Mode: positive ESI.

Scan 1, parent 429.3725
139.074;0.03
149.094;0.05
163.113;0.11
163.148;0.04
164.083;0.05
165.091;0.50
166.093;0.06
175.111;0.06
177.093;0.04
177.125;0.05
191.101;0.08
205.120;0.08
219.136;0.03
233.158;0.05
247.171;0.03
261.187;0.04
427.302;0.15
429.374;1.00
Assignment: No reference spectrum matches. No confident formula. By mass alone: 165.091 C10H13O2+, 163.148 C12H19+. RT 9.7 min.

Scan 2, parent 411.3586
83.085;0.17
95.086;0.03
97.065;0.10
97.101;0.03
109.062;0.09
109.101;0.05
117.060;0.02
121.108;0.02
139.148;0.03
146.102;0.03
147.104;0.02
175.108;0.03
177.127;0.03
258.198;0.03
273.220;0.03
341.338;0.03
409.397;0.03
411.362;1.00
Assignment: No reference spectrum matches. No confident formula. By mass alone: 139.148 C10H19+, 109.101 C8H13+, 97.101 C7H13+, 97.065 C6H9O+, 95.086 C7H11+, 83.085 C6H11+. RT 9.7 min.

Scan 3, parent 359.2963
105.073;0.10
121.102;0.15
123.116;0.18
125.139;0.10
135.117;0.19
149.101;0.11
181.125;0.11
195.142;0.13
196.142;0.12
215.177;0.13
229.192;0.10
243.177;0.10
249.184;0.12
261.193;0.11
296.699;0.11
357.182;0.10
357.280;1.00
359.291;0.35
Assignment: Ion formula C24H39O2+; adduct and structure open. This scan alone may not settle the call. RT 9.8 min.

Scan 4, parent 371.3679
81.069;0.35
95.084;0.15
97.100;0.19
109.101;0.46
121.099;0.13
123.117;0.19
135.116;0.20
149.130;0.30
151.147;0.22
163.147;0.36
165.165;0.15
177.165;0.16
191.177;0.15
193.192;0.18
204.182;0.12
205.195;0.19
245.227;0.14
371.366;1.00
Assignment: Best ion formula, uncertain: C27H47+. RT 9.9 min.

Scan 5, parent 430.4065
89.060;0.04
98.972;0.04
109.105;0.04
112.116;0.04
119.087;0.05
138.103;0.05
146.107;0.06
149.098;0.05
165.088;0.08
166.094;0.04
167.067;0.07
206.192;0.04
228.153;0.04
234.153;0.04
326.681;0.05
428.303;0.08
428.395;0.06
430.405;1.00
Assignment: Best ion formula, uncertain: C29H52NO+. This scan alone may not settle the call. RT 9.9 min.

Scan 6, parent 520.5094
94.074;0.03
127.031;0.03
153.165;0.03
236.228;0.06
237.247;0.03
245.037;0.03
252.266;0.04
256.267;0.03
262.146;0.03
264.268;1.00 C18H34N+
265.270;0.13
268.037;0.03
282.280;0.14
284.284;0.04
502.506;0.04
517.337;0.06
518.351;0.03
520.507;0.48 precursor
Assignment: Ion formula C34H66NO2+; adduct and structure open. This scan alone may not settle the call. RT 9.9 min.

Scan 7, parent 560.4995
95.086;0.08 C7H11+
98.984;0.05
111.932;0.05
119.089;0.05
124.084;0.11
125.087;0.04
138.951;0.06
165.085;0.06
175.148;0.04
252.267;0.09 C17H34N+
264.269;1.00 C18H34N+
282.274;0.21
283.278;0.07
513.385;0.05
515.320;0.18
528.505;0.08
546.525;0.12
560.500;0.28 precursor
Assignment: Likely the lipid Cer 34:1;O2 (C34H67NO3, [M+Na]+). Another ion of the same compound would help confirm this. RT 9.9 min.

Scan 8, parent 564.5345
252.267;0.09 C17H34N+
262.257;0.05
264.184;0.02
264.268;1.00 C18H34N+
265.273;0.17
282.280;0.16
283.280;0.03
528.516;0.07
529.515;0.04
546.525;0.66 C36H68NO2+ (loss of H2O)
547.527;0.31
548.525;0.04
561.326;0.09
561.400;0.02
561.500;0.02
562.325;0.06
Assignment: Ion formula C36H70NO3+; adduct and structure open. This scan alone may not settle the call. RT 9.9 min.

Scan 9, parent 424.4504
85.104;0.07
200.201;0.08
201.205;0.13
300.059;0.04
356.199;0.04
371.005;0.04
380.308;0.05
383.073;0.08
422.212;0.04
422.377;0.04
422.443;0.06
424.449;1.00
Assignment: Best ion formula, uncertain: C28H58NO+. This scan alone may not settle the call. RT 9.9 min.

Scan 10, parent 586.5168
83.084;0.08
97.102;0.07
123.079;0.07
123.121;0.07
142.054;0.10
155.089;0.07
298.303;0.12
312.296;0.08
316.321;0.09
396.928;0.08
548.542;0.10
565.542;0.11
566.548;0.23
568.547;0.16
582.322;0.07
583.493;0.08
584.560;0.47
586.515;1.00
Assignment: Best ion formula, uncertain: C38H68NO3+. This scan alone may not settle the call. RT 9.9 min.

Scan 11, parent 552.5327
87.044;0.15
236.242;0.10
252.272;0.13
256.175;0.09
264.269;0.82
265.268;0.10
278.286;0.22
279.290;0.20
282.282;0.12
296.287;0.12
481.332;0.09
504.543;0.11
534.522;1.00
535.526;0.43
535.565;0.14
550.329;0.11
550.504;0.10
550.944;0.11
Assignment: Likely the lipid Cer 35:1;O2 (C35H69NO3, [M+H]+). RT 10.1 min.

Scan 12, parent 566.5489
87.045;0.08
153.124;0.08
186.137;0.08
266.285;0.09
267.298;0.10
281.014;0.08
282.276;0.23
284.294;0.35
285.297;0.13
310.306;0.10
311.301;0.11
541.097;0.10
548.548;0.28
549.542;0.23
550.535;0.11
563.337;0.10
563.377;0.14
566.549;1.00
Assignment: Best ion formula, uncertain: C36H72NO3+. RT 10.2 min.

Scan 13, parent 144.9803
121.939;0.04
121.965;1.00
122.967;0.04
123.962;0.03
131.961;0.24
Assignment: Likely inorganic or metal-containing ion. RT 10.2 min.

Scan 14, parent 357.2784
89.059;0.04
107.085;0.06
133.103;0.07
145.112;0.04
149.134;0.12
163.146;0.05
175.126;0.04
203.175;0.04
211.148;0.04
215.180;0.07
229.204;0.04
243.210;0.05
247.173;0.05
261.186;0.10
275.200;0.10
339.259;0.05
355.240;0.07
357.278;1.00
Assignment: Best ion formula, uncertain: C24H37O2+. RT 10.2 min.

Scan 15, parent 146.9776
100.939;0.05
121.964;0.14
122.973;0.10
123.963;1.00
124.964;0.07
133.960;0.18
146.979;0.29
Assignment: Likely inorganic or metal-containing ion. RT 10.3 min.

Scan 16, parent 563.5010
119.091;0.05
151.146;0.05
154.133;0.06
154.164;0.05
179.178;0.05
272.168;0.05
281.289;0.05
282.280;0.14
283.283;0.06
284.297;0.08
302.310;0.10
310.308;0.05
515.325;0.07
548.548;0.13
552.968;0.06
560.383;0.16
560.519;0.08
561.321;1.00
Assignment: Ion formula C36H67O4+; adduct and structure open. This scan alone may not settle the call. Much of the strong signal is not assigned to this ion. RT 10.3 min.

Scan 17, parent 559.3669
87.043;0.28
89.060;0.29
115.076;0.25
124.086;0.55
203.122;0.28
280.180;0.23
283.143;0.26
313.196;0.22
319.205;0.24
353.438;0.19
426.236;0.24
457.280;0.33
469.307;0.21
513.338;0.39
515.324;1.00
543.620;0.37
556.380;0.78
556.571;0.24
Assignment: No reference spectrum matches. No confident formula. By mass alone: 124.086 C6H10N3+, 89.060 C4H9O2+, 87.043 C4H7O2+. Often a marker: 89.060 (polyethylene glycol unit); isomers are possible. RT 10.3 min.

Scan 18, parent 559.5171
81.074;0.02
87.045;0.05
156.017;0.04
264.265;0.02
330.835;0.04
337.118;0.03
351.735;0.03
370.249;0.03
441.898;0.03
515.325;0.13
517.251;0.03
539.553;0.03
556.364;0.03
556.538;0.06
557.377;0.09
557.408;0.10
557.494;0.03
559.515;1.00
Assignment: Ion formula C34H68N2NaO2+; adduct and structure open. Another ion of the same compound would help confirm this. RT 10.4 min.

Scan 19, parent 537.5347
187.119;0.03
257.318;0.03
281.295;0.21 C18H37N2+
282.278;1.00 C18H36NO+
283.283;0.20
287.273;0.02
299.306;0.21
300.308;0.05
369.322;0.02
403.295;0.02
456.956;0.02
489.806;0.02
537.534;0.40 precursor
Assignment: [M+H]+ of C34H68N2O2; a weak lead is N-[2-(hexadecanoylamino)ethyl]hexadecanamide, CCCCCCCCCCCCCCCC(=O)NCCNC(=O)CCCCCCCCCCCCCCC or something close to it. This scan alone may not settle the call. RT 10.4 min.
Possible structures for C34H68N2O2 [M+H]+ (probability): N-[2-(hexadecanoylamino)ethyl]hexadecanamide, CCCCCCCCCCCCCCCC(=O)NCCNC(=O)CCCCCCCCCCCCCCC 0.63; none of these 0.37

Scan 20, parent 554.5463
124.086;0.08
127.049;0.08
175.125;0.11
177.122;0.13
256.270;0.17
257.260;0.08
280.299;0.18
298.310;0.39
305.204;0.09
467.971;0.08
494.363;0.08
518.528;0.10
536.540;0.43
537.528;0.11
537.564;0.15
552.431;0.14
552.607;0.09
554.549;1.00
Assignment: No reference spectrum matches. No confident formula. By mass alone: 127.049 C5H7N2O2+, 124.086 C6H10N3+. RT 10.4 min.

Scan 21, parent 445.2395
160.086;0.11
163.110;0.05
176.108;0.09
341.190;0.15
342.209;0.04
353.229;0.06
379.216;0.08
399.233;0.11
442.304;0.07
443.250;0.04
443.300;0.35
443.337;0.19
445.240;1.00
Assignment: Ion formula C27H30FN4O+; adduct and structure open. This scan alone may not settle the call. RT 10.5 min.

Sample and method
Species: Homo sapiens
Mass spectrometer: maXis impact HD
Preparation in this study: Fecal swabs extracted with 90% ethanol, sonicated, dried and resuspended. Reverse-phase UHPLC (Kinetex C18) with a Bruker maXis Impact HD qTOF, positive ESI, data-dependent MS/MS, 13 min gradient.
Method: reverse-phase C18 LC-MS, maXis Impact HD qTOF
Extract: 90% ethanol-water
Material: stool (fecal swab)
Project: American Gut Phase 1 - Metabolomics
Keywords: human, stool, fecal, metabolome
